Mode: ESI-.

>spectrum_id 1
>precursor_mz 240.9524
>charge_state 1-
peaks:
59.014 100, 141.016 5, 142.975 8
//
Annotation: Likely salt cluster ion: C5H7O6K2-. Elutes at 7.2 min. Collision energy 35.

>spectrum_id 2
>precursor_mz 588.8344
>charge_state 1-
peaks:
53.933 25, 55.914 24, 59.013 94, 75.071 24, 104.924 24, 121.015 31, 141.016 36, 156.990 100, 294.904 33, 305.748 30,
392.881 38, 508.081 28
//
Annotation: Likely salt cluster ion: C8H7O14ClF3Na4K2-. Elutes at 7.2 min. Collision energy 35.

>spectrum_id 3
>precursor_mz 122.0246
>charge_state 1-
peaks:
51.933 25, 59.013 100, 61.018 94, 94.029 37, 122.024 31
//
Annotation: Best ion formula, uncertain: C6H4NO2-. This scan alone may not settle the call. Elutes at 7.2 min. Collision energy 35.

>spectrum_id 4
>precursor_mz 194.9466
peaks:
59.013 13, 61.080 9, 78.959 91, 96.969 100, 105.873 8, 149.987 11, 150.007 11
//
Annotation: Likely salt cluster ion: C2H5O6PK-. Elutes at 7.2 min. Collision energy 35.

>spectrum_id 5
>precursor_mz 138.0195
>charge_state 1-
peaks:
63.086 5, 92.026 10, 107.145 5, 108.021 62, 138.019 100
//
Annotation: C6H4NO3-; most likely C6H5NO3 as [M-H]-. No structure assigned. Elutes at 7.2 min. Collision energy 35.

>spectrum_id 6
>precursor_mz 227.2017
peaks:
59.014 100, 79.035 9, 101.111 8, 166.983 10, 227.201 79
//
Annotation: C14H27O2-; most likely C14H28O2 as [M-H]-. No structure assigned. Elutes at 7.2 min. Collision energy 35.
Peak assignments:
- 227.201 C14H27O2- precursor
- 59.014 C2H3O2- (C12H24 lost)
Candidates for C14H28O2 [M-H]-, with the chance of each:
- Dodecyl acetate, CCCCCCCCCCCCOC(C)=O 0.25
- dodecan-6-yl acetate, CCCCCCC(CCCCC)OC(C)=O 0.04
- other 0.71

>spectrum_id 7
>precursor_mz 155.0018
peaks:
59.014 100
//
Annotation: Best ion formula, uncertain: C3H7O5S-. This spectrum alone may not be enough to confirm it. Elutes at 7.3 min. Collision energy 35.
Peak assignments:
- 59.014 C2H3O2- (CH4O3S lost)
Candidates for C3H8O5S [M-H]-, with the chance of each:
- LLQ, O=S(=O)(O)CC(O)CO 0.45
- 2,2-dihydroxypropane-1-sulfonic acid, CC(O)(O)CS(=O)(=O)O 0.03
- other 0.52

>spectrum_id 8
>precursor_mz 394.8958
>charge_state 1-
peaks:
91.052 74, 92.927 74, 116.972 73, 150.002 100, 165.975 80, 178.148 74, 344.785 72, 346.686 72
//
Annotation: Reads as inorganic or metal-containing ion. The spectrum may be mixed. Elutes at 7.3 min. Collision energy 35.

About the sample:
Species: Vibrio cholerae
Acquired on: Thermo Fusion Orbitrap
Method: hilic neg
Material: bacterial cells
Strain: N16961 background
Data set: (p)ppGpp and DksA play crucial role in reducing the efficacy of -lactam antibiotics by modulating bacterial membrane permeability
